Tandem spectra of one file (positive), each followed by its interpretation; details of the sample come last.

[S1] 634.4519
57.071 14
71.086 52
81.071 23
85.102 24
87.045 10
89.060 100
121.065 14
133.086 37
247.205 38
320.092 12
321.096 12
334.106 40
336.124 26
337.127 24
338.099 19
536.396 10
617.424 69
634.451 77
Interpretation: [M+NH4]+ of C33H60O10, probably Nonoxynol-9, CCCCCCCCCc1ccc(OCCOCCOCCOCCOCCOCCOCCOCCOCCO)cc1. (p = 0.77). Collision energy 27.5.
Structure candidates for C33H60O10 [M+NH4]+, most likely first: Nonoxynol-9, CCCCCCCCCc1ccc(OCCOCCOCCOCCOCCOCCOCCOCCOCCO)cc1: 77%; CCC(C)CC(C)(CC)c1ccc(OCCOCCOCCOCCOCCOCCOCCOCCOCCO)cc1: 3%; none of these: 20%
Peaks: m/z 57.071 C4H9+ from *CCCC; m/z 71.086 C5H11+ from *CCCCC; m/z 81.071 C6H9+; m/z 85.102 C6H13+ from *CCCCCC; m/z 87.045 C4H7O2+; m/z 89.060 C4H9O2+ from *CCOCCO; m/z 121.065 C8H9O+; m/z 133.086 C6H13O3+ from *CCOCCOCCO; m/z 247.205 C17H27O+ from *CCOc1ccc(CCCCCCCCC)cc1; m/z 536.396 C31H54NO6+ (loss of C2H10O4); m/z 617.424 C33H61O10+ (loss of NH3); m/z 634.451 C33H64NO10+ precursor

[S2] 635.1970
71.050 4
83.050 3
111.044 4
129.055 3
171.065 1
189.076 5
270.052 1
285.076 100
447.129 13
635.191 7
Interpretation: [M+H]+ of C30H34O15; a weak lead is Linarin 4'''-acetate, COc1ccc(-c2cc(=O)c3c(O)cc(OC4OC(COC5OC(C)C(OC(C)=O)C(O)C5O)C(O)C(O)C4O)cc3o2)cc1 or something close to it. (p = 0.52). Collision energy 27.5.
Structure candidates for C30H34O15 [M+H]+, most likely first: Linarin 4'''-acetate, COc1ccc(-c2cc(=O)c3c(O)cc(OC4OC(COC5OC(C)C(OC(C)=O)C(O)C5O)C(O)C(O)C4O)cc3o2)cc1: 12%; none of these: 88%
Peaks: m/z 189.076 C8H13O5+; m/z 285.076 C16H13O5+; m/z 447.129 C22H23O10+; m/z 635.191 C30H35O15+ precursor

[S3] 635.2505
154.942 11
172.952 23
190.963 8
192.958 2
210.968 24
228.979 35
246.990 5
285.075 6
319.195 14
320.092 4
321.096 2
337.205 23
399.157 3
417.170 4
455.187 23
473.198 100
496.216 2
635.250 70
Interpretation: Mass differences fit C6H10O5 to 473.198, C6H12O6 to 455.187. Collision energy 27.5.

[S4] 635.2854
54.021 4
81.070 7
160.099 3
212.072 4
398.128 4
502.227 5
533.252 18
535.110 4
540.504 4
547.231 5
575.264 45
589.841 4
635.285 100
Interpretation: Mass differences fit C2H4O2 to 575.264. Low-mass fragments fit 81.070 C6H9+. Collision energy 27.5.

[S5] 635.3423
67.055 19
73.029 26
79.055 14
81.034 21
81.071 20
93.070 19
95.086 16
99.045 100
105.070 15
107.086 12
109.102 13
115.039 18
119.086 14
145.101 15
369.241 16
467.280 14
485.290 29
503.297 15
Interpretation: Ion formula probably C34H51O11+. (p = 0.89). Collision energy 27.5.
Peaks: m/z 67.055 C5H7+; m/z 73.029 C3H5O2+; m/z 79.055 C6H7+; m/z 81.034 C5H5O+; m/z 81.071 C6H9+; m/z 93.070 C7H9+; m/z 95.086 C7H11+; m/z 99.045 C5H7O2+; m/z 105.070 C8H9+; m/z 107.086 C8H11+; m/z 109.102 C8H13+; m/z 115.039 C5H7O3+; m/z 119.086 C9H11+; m/z 145.101 C11H13+; m/z 467.280 C29H39O5+; m/z 485.290 C29H41O6+

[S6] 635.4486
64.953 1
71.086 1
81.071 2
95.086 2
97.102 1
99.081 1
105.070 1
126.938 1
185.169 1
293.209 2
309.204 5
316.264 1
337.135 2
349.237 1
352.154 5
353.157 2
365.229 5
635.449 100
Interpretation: Low-mass fragments fit 105.070 C8H9+, 99.081 C6H11O+, 95.086 C7H11+, 81.071 C6H9+. Collision energy 27.5.

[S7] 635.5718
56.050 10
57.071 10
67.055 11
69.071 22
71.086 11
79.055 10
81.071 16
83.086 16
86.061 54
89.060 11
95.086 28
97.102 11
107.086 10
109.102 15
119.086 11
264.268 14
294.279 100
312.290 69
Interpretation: Formula candidates: C39H75N2O4+ (68% of fragment height). Assuming C39H75N2O4+: fragment formulas: 312.290 C19H38NO2+, 294.279 C19H36NO+, 119.086 C9H11+, 109.102 C8H13+, 107.086 C8H11+, 97.102 C7H13+, 95.086 C7H11+, 86.061 C4H8NO+, 83.086 C6H11+, 81.071 C6H9+, 79.055 C6H7+, 71.086 C5H11+, 69.071 C5H9+, 67.055 C5H7+, 57.071 C4H9+, 56.050 C3H6N+. Collision energy 27.5.

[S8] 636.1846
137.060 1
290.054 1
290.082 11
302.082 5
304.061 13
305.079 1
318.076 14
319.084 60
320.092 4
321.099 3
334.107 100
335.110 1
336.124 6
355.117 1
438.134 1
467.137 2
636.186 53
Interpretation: Formula candidates: C34H31NNaO10+ (98% of fragment height). Collision energy 27.5.

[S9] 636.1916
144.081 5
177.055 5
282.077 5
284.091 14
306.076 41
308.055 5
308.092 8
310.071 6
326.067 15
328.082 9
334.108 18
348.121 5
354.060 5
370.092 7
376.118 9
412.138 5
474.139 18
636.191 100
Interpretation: Mass differences fit C6H10O5 to 474.139. Formula candidates: C29H34NO15+ (100% of fragment height). Assuming C29H34NO15+: fragment formulas: 474.139 C23H24NO10+, 412.138 C22H22NO7+, 376.118 C22H18NO5+, 370.092 C19H16NO7+, 354.060 C18H12NO7+, 334.108 C20H16NO4+, 328.082 C17H14NO6+, 326.067 C17H12NO6+, 310.071 C17H12NO5+, 308.092 C18H14NO4+, 308.055 C17H10NO5+, 306.076 C18H12NO4+, 284.091 C16H14NO4+, 282.077 C16H12NO4+, 177.055 C10H9O3+. Collision energy 27.5.

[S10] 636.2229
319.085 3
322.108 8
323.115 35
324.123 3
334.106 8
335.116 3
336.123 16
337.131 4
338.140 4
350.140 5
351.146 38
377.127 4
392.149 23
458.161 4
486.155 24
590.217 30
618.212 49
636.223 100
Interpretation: Ion formula probably C37H34NO9+. (p = 0.58). Collision energy 27.5.
Peaks: m/z 322.108 C19H16NO4+; m/z 323.115 C19H17NO4+•; m/z 324.123 C19H18NO4+; m/z 334.106 C17H18O7+•; m/z 336.123 C20H18NO4+; m/z 338.140 C20H20NO4+; m/z 350.140 C21H20NO4+; m/z 351.146 C21H21NO4+•; m/z 392.149 C23H22NO5+; m/z 458.161 C27H24NO6+; m/z 486.155 C28H24NO7+; m/z 590.217 C36H32NO7+ (loss of CH2O2); m/z 618.212 C37H32NO8+ (loss of H2O); m/z 636.223 C37H34NO9+ precursor

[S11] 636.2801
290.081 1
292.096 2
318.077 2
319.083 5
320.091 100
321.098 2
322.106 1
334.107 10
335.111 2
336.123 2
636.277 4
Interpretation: Formula candidates: C35H42NO10+ (95% of fragment height). Collision energy 27.5.

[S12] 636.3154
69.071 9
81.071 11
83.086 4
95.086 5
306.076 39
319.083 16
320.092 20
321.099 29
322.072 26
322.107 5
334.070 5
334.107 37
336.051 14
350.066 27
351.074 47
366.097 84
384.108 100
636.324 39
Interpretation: Low-mass fragments fit 95.086 C7H11+, 81.071 C6H9+. Formula candidates: C36H46NO9+ (95% of fragment height). Collision energy 27.5.

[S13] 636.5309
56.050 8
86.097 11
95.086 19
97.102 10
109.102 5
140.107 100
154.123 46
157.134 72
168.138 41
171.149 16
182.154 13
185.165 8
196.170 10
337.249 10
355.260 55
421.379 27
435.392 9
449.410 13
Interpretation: Low-mass fragments fit 168.138 C10H18NO+, 157.134 C8H17N2O+, 154.123 C9H16NO+, 140.107 C8H14NO+, 97.102 C7H13+, 95.086 C7H11+, 86.097 C5H12N+. Formula candidates: C37H70N3O5+ (91% of fragment height). Collision energy 27.5.

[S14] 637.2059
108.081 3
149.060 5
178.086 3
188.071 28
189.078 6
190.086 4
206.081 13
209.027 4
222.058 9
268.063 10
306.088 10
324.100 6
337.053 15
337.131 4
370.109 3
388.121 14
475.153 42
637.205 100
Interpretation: Mass differences fit C6H10O5 to 475.153. Low-mass fragments fit 108.081 C7H10N+. Collision energy 27.5.

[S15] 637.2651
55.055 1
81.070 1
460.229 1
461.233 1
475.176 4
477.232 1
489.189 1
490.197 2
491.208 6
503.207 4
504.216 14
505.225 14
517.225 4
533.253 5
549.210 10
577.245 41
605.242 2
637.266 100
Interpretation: Likely formula C36H36N4O7 ([M+H]+, ion C36H37N4O7+). (p = 0.74). Collision energy 27.5.
Peaks: m/z 491.208 C30H27N4O3+; m/z 505.225 C31H29N4O3+; m/z 577.245 C34H33N4O5+ (loss of C2H4O2); m/z 637.266 C36H37N4O7+ precursor

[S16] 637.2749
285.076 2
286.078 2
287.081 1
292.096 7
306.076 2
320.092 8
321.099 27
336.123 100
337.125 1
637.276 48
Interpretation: Formula candidates: C34H41N2O10+ (100% of fragment height). Collision energy 27.5.

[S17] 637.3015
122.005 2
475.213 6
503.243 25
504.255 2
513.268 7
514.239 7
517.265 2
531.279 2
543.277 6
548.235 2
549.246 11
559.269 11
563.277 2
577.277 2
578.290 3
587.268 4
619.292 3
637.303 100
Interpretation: Ion formula probably C37H41N4O6+. Class: Tetrapyrroles and derivatives. (p = 0.81). Collision energy 27.5.
Peaks: m/z 504.255 C34H34NO3+; m/z 513.268 C36H35NO2+•; m/z 514.239 C35H32NO3+; m/z 548.235 C37H30N3O2+ (loss of H11NO4); m/z 559.269 C35H35N4O3+ (loss of C2H6O3); m/z 587.268 C36H35N4O4+ (loss of CH6O2); m/z 619.292 C37H39N4O5+ (loss of H2O); m/z 637.303 C37H41N4O6+ precursor

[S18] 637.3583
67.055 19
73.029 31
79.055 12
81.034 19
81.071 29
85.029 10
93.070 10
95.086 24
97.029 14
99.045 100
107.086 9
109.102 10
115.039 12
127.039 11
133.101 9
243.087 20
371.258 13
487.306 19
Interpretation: Ion formula probably C34H53O11+. (p = 0.82). Collision energy 27.5.
Peaks: m/z 67.055 C5H7+; m/z 73.029 C3H5O2+; m/z 79.055 C6H7+; m/z 81.034 C5H5O+; m/z 81.071 C6H9+; m/z 85.029 C4H5O2+; m/z 93.070 C7H9+; m/z 95.086 C7H11+; m/z 97.029 C5H5O2+; m/z 99.045 C5H7O2+; m/z 107.086 C8H11+; m/z 109.102 C8H13+; m/z 115.039 C5H7O3+; m/z 127.039 C6H7O3+; m/z 133.101 C10H13+; m/z 243.087 C11H15O6+; m/z 371.258 C24H35O3+; m/z 487.306 C29H43O6+

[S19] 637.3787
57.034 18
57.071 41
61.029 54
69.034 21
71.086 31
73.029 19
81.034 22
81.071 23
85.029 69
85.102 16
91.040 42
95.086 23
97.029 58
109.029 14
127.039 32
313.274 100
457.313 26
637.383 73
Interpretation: Ion formula probably C31H57O13+. Collision energy 27.5.
Peaks: m/z 57.034 C3H5O+; m/z 57.071 C4H9+; m/z 61.029 C2H5O2+; m/z 69.034 C4H5O+; m/z 71.086 C5H11+; m/z 73.029 C3H5O2+; m/z 81.034 C5H5O+; m/z 81.071 C6H9+; m/z 85.029 C4H5O2+; m/z 85.102 C6H13+; m/z 91.040 C3H7O3+; m/z 95.086 C7H11+; m/z 97.029 C5H5O2+; m/z 109.029 C6H5O2+; m/z 127.039 C6H7O3+; m/z 313.274 C19H37O3+; m/z 637.383 C31H57O13+ precursor

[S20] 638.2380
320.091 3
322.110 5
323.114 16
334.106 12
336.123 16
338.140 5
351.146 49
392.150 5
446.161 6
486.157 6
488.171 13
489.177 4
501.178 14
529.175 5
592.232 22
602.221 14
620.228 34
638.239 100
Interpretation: Mass differences fit H2O to 620.228, CH2O2 to 592.232. Formula candidates: C31H38F2NO11+ (100% of fragment height); C32H39F3NO7S+ (100% of fragment height); C32H41NNaO9S+ (100% of fragment height). Collision energy 27.5.

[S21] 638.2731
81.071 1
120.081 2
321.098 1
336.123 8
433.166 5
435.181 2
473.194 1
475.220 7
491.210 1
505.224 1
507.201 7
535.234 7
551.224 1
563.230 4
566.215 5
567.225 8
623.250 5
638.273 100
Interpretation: Low-mass fragments fit 120.081 C8H10N+. Collision energy 27.5.

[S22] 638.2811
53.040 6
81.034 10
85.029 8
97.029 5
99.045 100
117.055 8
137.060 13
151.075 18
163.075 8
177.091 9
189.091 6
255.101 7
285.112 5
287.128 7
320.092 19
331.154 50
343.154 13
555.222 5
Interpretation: Ion formula probably C31H44NO13+. (p = 0.88). Collision energy 27.5.
Peaks: m/z 81.034 C5H5O+; m/z 85.029 C4H5O2+; m/z 97.029 C5H5O2+; m/z 99.045 C5H7O2+; m/z 117.055 C5H9O3+; m/z 137.060 C8H9O2+; m/z 151.075 C9H11O2+; m/z 163.075 C10H11O2+; m/z 177.091 C11H13O2+; m/z 189.091 C12H13O2+; m/z 255.101 C16H15O3+; m/z 285.112 C17H17O4+; m/z 287.128 C17H19O4+; m/z 320.092 C19H14NO4+; m/z 331.154 C19H23O5+; m/z 343.154 C20H23O5+; m/z 555.222 C30H35O10+ (loss of CH9NO3)

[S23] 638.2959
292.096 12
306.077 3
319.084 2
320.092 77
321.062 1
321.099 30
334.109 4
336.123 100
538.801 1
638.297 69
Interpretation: Formula candidates: C35H44NO10+ (97% of fragment height). Collision energy 27.5.

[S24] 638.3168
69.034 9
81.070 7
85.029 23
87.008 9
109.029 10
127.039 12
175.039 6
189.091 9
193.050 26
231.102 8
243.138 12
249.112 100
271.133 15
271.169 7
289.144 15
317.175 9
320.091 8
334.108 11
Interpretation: Ion formula probably C32H48NO12+. (p = 0.63). Collision energy 27.5.
Peaks: m/z 69.034 C4H5O+; m/z 81.070 C6H9+; m/z 85.029 C4H5O2+; m/z 87.008 C3H3O3+; m/z 109.029 C6H5O2+; m/z 127.039 C6H7O3+; m/z 175.039 C10H7O3+; m/z 189.091 C12H13O2+; m/z 193.050 C10H9O4+; m/z 231.102 C14H15O3+; m/z 243.138 C16H19O2+; m/z 249.112 C14H17O4+; m/z 271.133 C17H19O3+; m/z 271.169 C18H23O2+; m/z 289.144 C17H21O4+; m/z 317.175 C19H25O4+; m/z 320.091 C19H14NO4+; m/z 334.108 C20H16NO4+

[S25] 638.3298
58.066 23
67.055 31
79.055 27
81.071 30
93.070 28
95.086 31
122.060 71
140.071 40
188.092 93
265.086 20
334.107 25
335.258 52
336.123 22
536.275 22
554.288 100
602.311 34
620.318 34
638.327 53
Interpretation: [M+H]+ of C29H52NO12P; a weak lead is Hexosyl LPE 18:3, CCC=CCC=CCC=CCCCCCCCC(=O)OC(CO)COP(=O)(O)OCCNC1OC(CO)C(O)C(O)C1O or something close to it. (p = 0.56). Collision energy 27.5.
Peaks: m/z 58.066 C3H8N+; m/z 67.055 C5H7+; m/z 79.055 C6H7+; m/z 81.071 C6H9+; m/z 93.070 C7H9+; m/z 95.086 C7H11+; m/z 122.060 C7H8NO+; m/z 140.071 C7H10NO2+; m/z 188.092 C8H14NO4+; m/z 265.086 C17H13O3+; m/z 334.107 C20H16NO4+; m/z 335.258 C21H35O3+; m/z 336.123 C20H18NO4+; m/z 536.275 C25H45O10P+•; m/z 554.288 C28H45NO8P+ (loss of CH8O4); m/z 602.311 C29H49NO10P+ (loss of 2 H2O); m/z 620.318 C29H51NO11P+ (loss of H2O); m/z 638.327 C29H53NO12P+ precursor

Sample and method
Study organism: Coptis chinensis
MS platform: Q Exactive
Project: Reference metabolome of Coptis chinensis, several tissues, redundant spectra removed
